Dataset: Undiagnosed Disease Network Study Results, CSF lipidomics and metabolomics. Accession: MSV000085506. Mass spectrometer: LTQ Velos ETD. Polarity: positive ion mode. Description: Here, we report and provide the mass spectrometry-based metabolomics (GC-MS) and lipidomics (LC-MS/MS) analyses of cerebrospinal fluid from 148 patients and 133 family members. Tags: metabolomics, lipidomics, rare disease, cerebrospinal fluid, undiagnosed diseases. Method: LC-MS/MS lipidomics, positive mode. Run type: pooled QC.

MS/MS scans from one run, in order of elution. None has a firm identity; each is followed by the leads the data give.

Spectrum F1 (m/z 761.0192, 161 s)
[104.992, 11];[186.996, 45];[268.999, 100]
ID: Reads as salt cluster ion (C18H27O18Na10+).

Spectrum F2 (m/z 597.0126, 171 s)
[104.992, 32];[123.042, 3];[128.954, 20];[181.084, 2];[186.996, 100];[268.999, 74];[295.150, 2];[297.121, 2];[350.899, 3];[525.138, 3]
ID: Reads as salt cluster ion (C14H21O14Na8+). This scan alone may not settle the call.

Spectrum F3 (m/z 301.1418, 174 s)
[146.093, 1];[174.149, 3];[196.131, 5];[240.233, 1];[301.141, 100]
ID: Ion formula C16H22NaO4+; adduct and structure open. This ion alone may not settle the call.

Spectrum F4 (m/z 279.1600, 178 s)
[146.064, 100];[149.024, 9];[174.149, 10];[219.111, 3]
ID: Ion formula C16H23O4+; adduct and structure open. This scan alone may not settle the call.

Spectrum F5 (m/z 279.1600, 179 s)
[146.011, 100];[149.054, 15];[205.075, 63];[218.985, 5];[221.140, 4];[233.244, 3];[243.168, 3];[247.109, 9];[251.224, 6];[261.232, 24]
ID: Ion formula C16H23O4+; adduct and structure open. This scan alone may not settle the call. Some main peaks are unassigned, so the spectrum may be mixed.

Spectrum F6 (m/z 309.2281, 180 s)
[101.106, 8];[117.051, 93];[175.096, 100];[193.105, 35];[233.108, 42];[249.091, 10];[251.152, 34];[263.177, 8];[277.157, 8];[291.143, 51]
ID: Ion formula probably C15H33O6+. This scan alone may not settle the call. Some main peaks are unassigned, so the spectrum may be mixed.

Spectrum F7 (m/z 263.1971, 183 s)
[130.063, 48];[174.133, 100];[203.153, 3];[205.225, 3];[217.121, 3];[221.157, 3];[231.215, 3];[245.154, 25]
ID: Ion formula C12H27N2O4+; adduct and structure open. This scan alone may not settle the call. Some main peaks are unassigned, so the spectrum may be mixed.

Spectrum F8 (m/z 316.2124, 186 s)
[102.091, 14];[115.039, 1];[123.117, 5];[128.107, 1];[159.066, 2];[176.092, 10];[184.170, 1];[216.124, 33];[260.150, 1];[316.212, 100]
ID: Tentatively COC(=O)CCC(=O)OCCN1C(C)(C)CC(O)CC1(C)C (C16H29NO5, [M+H]+).
Possible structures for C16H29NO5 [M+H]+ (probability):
- 0.64 COC(=O)CCC(=O)OCCN1C(C)(C)CC(O)CC1(C)C
- 0.06 C=C(CC(=O)OC)OOCCN1C(C)(C)CC(O)CC1(C)C
- 0.03 COC(=O)CCC(=O)OCCN1C(C)(C)CCC(O)C1(C)C
- 0.27 other
Annotated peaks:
- 316.212 C16H30NO5+ (precursor)
- 216.124 C10H18NO4+ (loss of C6H12O)
- 184.170 C11H22NO+ (loss of C5H8O4)
- 176.092 C7H14NO4+ (loss of C9H16O)
- 159.066 C7H11O4+ (loss of C9H19NO)
- 123.117 C9H15+ (loss of C7H15NO5)
- 102.091 C5H12NO+

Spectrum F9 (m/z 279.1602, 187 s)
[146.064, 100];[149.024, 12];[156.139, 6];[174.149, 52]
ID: Ion formula probably C16H23O4+. This scan alone may not settle the call. Some main peaks are unassigned, so the spectrum may be mixed.

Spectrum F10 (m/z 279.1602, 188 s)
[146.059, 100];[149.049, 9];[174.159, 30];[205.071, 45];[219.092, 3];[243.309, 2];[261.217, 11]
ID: Ion formula C16H23O4+; adduct and structure open. This scan alone may not settle the call. Some main peaks are unassigned, so the spectrum may be mixed.

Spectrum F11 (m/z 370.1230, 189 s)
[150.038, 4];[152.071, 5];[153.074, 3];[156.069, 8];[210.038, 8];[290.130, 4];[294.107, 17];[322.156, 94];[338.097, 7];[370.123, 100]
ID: Candidate ion formulas, none certain: C19H20N3O3S+ (score 0.69, explains 96%). The first would be C19H19N3O3S as [M+H]+. If C19H20N3O3S+: assigned ions: 338.097 C18H16N3O2S+, 322.156 C19H20N3O2+, 294.107 C17H16N3S+, 290.130 C18H16N3O+, 210.038 C13H8NS+, 152.071 C8H10NO2+, 150.038 C8H8NS+.

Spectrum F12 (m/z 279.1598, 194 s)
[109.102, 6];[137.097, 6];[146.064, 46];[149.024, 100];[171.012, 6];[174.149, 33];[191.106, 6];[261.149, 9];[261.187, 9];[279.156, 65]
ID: Ion C16H23O4+, likely [M+H]+ of C16H22O4; structure open. Class: Benzene and substituted derivatives.
Possible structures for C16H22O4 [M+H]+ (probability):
- 0.09 Dibutyl phthalate, CCCCOC(=O)c1ccccc1C(=O)OCCCC
- 0.04 Diisobutyl phthalate, CC(C)COC(=O)c1ccccc1C(=O)OCC(C)C
- 0.04 Octyl hydrogen phthalate, CCCCCCCCOC(=O)c1ccccc1C(=O)O
- 0.83 other
Annotated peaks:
- 261.149 C16H21O3+ (loss of H2O)
- 191.106 C12H15O2+ (loss of C4H8O2)
- 149.024 C8H5O3+ (loss of C8H18O)
- 137.097 C9H13O+ (loss of C7H10O3)
- 109.102 C8H13+ (loss of C8H10O4)

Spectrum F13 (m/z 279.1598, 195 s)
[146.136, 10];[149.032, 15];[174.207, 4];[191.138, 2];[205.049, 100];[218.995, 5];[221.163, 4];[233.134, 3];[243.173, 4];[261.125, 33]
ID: Ion formula C16H23O4+; adduct and structure open. This scan alone may not settle the call. Some main peaks are unassigned, so the spectrum may be mixed.

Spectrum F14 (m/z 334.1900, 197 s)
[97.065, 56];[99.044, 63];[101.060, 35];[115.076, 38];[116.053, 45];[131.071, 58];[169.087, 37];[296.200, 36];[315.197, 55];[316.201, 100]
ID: Low-mass fragments fit 169.087 C9H13O3+, 131.071 C6H11O3+, 115.076 C6H11O2+, 101.060 C5H9O2+, 97.065 C6H9O+.

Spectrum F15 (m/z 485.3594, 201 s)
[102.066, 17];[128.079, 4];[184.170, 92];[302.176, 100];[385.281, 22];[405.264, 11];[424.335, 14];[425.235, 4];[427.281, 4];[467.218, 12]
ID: Ion formula C26H49N2O6+; adduct and structure open. This scan alone may not settle the call.

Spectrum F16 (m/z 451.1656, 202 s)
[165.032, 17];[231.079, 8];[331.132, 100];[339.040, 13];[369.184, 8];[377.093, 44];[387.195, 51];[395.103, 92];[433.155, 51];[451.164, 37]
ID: Neutral losses: H2O to 433.155, C4H8 to 395.103. Candidate ion formulas, none certain: C19H33O8P2+ (score 0.58, explains 100%); C24H29NaO5P+ (score 0.09, explains 100%). The first would be C19H32O8P2 as [M+H]+. If C19H33O8P2+: fragments: 433.155 C19H31O7P2+, 395.103 C15H25O8P2+, 377.093 C15H23O7P2+, 369.184 C19H30O5P+, 339.040 C11H17O8P2+, 231.079 C10H16O4P+, 165.032 C5H10O4P+.

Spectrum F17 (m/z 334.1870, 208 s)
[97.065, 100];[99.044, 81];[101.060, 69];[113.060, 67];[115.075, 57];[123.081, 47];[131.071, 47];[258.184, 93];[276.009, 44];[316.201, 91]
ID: Ion C15H28NO7+, likely [M+NH4]+ of C15H24O7; structure open. This scan alone may not settle the call.
Annotated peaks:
- 131.071 C6H11O3+
- 123.081 C8H11O+
- 115.075 C6H11O2+
- 113.060 C6H9O2+
- 101.060 C5H9O2+
- 99.044 C5H7O2+
- 97.065 C6H9O+

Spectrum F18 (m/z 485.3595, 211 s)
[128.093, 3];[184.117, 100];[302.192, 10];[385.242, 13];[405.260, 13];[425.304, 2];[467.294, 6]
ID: Ion formula probably C26H49N2O6+. This scan alone may not settle the call. Some main peaks are unassigned, so the spectrum may be mixed.

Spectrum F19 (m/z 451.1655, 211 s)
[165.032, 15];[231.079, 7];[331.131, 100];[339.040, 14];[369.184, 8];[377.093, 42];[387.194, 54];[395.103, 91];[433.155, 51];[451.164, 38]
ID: Neutral losses: H2O to 433.155, C4H8 to 395.103. Candidate ion formulas, none certain: C19H33O8P2+ (score 0.60, explains 100%); C24H29NaO5P+ (score 0.09, explains 100%). The first would be C19H32O8P2 as [M+H]+. If C19H33O8P2+: peaks explained: 433.155 C19H31O7P2+, 395.103 C15H25O8P2+, 377.093 C15H23O7P2+, 369.184 C19H30O5P+, 339.040 C11H17O8P2+, 231.079 C10H16O4P+, 165.032 C5H10O4P+.

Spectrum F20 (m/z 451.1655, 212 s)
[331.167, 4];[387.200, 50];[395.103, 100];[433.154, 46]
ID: Neutral losses: H2O to 433.154, C4H8 to 395.103.

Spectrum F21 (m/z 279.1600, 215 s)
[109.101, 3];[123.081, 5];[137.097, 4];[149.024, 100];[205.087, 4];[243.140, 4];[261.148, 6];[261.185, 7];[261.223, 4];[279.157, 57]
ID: Ion C16H23O4+, likely [M+H]+ of C16H22O4; structure open. Class: Benzene and substituted derivatives.
Possible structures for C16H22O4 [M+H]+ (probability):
- 0.30 Dibutyl phthalate, CCCCOC(=O)c1ccccc1C(=O)OCCCC
- 0.07 Diisobutyl phthalate, CC(C)COC(=O)c1ccccc1C(=O)OCC(C)C
- 0.05 MEHP, CCCCC(CC)COC(=O)c1ccccc1C(=O)O
- 0.58 other
Annotated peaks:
- 279.157 C16H23O4+ (precursor)
- 261.148 C16H21O3+ (loss of H2O)
- 205.087 C12H13O3+ (loss of C4H10O)
- 149.024 C8H5O3+ (loss of C8H18O)
- 137.097 C9H13O+ (loss of C7H10O3)
- 123.081 C8H11O+ (loss of C8H12O3)

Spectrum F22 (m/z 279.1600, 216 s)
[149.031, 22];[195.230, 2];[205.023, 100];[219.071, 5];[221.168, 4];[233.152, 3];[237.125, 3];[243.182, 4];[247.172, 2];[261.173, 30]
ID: Ion formula C16H23O4+; adduct and structure open. This scan alone may not settle the call. Some main peaks are unassigned, so the spectrum may be mixed.

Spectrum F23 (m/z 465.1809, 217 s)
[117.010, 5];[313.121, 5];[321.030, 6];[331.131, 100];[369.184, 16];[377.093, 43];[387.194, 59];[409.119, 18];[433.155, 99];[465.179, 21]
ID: Neutral losses: CH4O to 433.155, C4H8 to 409.119. Candidate ion formulas, none certain: C20H35O8P2+ (score 0.66, explains 100%). The first would be C20H34O8P2 as [M+H]+. If C20H35O8P2+: fragment formulas: 433.155 C19H31O7P2+, 409.119 C16H27O8P2+, 377.093 C15H23O7P2+, 369.184 C19H30O5P+, 321.030 C11H15O7P2+, 313.121 C15H22O5P+.

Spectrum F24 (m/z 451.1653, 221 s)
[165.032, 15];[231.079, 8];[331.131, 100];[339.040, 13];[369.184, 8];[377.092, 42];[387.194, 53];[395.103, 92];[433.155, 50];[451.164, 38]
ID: Neutral losses: H2O to 433.155, C4H8 to 395.103. Candidate ion formulas, none certain: C19H33O8P2+ (score 0.64, explains 100%); C24H29NaO5P+ (score 0.09, explains 100%). The first would be C19H32O8P2 as [M+H]+. If C19H33O8P2+: assigned ions: 433.155 C19H31O7P2+, 395.103 C15H25O8P2+, 377.092 C15H23O7P2+, 369.184 C19H30O5P+, 339.040 C11H17O8P2+, 231.079 C10H16O4P+, 165.032 C5H10O4P+.

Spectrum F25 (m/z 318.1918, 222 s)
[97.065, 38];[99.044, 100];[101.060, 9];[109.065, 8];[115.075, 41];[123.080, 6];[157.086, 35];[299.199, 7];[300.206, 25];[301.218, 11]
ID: Ion formula probably C15H28NO6+.
Annotated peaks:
- 157.086 C8H13O3+ (loss of C7H15NO3)
- 123.080 C8H11O+ (loss of C7H17NO5)
- 115.075 C6H11O2+
- 109.065 C7H9O+
- 101.060 C5H9O2+
- 99.044 C5H7O2+
- 97.065 C6H9O+

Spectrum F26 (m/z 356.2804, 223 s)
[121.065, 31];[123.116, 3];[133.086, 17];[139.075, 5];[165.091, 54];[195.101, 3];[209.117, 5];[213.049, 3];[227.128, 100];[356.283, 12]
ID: Tentatively CC(C)(C)CC(C)(C)c1ccc(OCCOCCOCCO)cc1 or a related isomer (C20H34O4, [M+NH4]+). Class: Benzene and substituted derivatives.
Possible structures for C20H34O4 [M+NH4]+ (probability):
- 0.38 CC(C)(C)CC(C)(C)c1ccc(OCCOCCOCCO)cc1
- 0.06 CCCCCC(C)(C)c1ccc(OCCOCCOCCO)cc1
- 0.56 other
Annotated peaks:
- 356.283 C20H38NO4+ (precursor)
- 227.128 C12H19O4+ (loss of C8H19N)
- 165.091 C10H13O2+ (loss of C10H25NO2)
- 139.075 C8H11O2+
- 121.065 C8H9O+

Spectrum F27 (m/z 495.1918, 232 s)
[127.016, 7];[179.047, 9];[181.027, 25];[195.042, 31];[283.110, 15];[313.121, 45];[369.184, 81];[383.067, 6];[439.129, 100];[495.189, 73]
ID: Neutral losses: C4H8 to 439.129. Candidate ion formulas, none certain: C21H37O9P2+ (score 0.76, explains 97%). The first would be C21H36O9P2 as [M+H]+. If C21H37O9P2+: fragment formulas: 439.129 C17H29O9P2+, 383.067 C13H21O9P2+, 369.184 C19H30O5P+, 313.121 C15H22O5P+, 283.110 C14H20O4P+, 195.042 C6H12O5P+, 181.027 C5H10O5P+, 179.047 C6H12O4P+, 127.016 C2H8O4P+.

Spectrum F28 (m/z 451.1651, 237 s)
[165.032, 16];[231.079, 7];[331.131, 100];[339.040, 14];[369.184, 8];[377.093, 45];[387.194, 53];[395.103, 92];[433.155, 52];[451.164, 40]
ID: Neutral losses: H2O to 433.155, C4H8 to 395.103. Candidate ion formulas, none certain: C19H33O8P2+ (score 0.66, explains 100%); C24H29NaO5P+ (score 0.12, explains 100%). The first would be C19H32O8P2 as [M+H]+. If C19H33O8P2+: assigned ions: 433.155 C19H31O7P2+, 395.103 C15H25O8P2+, 377.093 C15H23O7P2+, 369.184 C19H30O5P+, 339.040 C11H17O8P2+, 231.079 C10H16O4P+, 165.032 C5H10O4P+.

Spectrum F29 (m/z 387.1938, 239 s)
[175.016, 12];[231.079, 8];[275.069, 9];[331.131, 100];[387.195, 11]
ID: Neutral losses: C4H8 to 331.131. Candidate ion formulas, none certain: C19H32O6P+ (score 0.58, explains 100%); C24H28NaO3+ (score 0.09, explains 100%). If C19H32O6P+: assigned ions: 331.131 C15H24O6P+, 275.069 C11H16O6P+, 231.079 C10H16O4P+, 175.016 C6H8O4P+.

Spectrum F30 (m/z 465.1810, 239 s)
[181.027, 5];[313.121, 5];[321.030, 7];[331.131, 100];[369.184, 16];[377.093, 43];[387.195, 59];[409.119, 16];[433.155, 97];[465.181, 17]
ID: Neutral losses: CH4O to 433.155, C4H8 to 409.119. Candidate ion formulas, none certain: C20H35O8P2+ (score 0.66, explains 100%). The first would be C20H34O8P2 as [M+H]+. If C20H35O8P2+: fragment formulas: 433.155 C19H31O7P2+, 409.119 C16H27O8P2+, 377.093 C15H23O7P2+, 369.184 C19H30O5P+, 321.030 C11H15O7P2+, 313.121 C15H22O5P+, 181.027 C5H10O5P+.

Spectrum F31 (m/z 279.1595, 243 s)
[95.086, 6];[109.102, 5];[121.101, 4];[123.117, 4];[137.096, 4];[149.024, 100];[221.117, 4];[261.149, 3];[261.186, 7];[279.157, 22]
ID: Ion C16H23O4+, likely [M+H]+ of C16H22O4; structure open. Class: Benzene and substituted derivatives.
Possible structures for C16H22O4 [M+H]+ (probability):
- 0.30 Dibutyl phthalate, CCCCOC(=O)c1ccccc1C(=O)OCCCC
- 0.07 Diisobutyl phthalate, CC(C)COC(=O)c1ccccc1C(=O)OCC(C)C
- 0.05 MEHP, CCCCC(CC)COC(=O)c1ccccc1C(=O)O
- 0.58 other
Annotated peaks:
- 279.157 C16H23O4+ (precursor)
- 149.024 C8H5O3+ (loss of C8H18O)
- 137.096 C9H13O+ (loss of C7H10O3)
- 123.117 C9H15+ (loss of C7H8O4)
- 121.101 C9H13+ (loss of C7H10O4)
- 109.102 C8H13+ (loss of C8H10O4)
- 95.086 C7H11+ (loss of C9H12O4)

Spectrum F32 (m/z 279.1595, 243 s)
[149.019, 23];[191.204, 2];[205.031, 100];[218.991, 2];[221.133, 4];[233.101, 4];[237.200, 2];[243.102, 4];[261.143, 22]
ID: Ion formula probably C16H23O4+. Some main peaks are unassigned, so the spectrum may be mixed.

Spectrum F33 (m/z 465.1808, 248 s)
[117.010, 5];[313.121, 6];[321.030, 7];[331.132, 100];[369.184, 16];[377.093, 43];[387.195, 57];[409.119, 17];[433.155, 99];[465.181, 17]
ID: Neutral losses: CH4O to 433.155, C4H8 to 409.119. Candidate ion formulas, none certain: C20H35O8P2+ (score 0.66, explains 100%). The first would be C20H34O8P2 as [M+H]+. If C20H35O8P2+: main product ions: 433.155 C19H31O7P2+, 409.119 C16H27O8P2+, 377.093 C15H23O7P2+, 369.184 C19H30O5P+, 321.030 C11H15O7P2+, 313.121 C15H22O5P+.

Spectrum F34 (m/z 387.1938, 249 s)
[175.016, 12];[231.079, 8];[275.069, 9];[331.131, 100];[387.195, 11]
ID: Neutral losses: C4H8 to 331.131. Candidate ion formulas, none certain: C19H32O6P+ (score 0.58, explains 100%); C24H28NaO3+ (score 0.09, explains 100%). If C19H32O6P+: fragments: 331.131 C15H24O6P+, 275.069 C11H16O6P+, 231.079 C10H16O4P+, 175.016 C6H8O4P+.
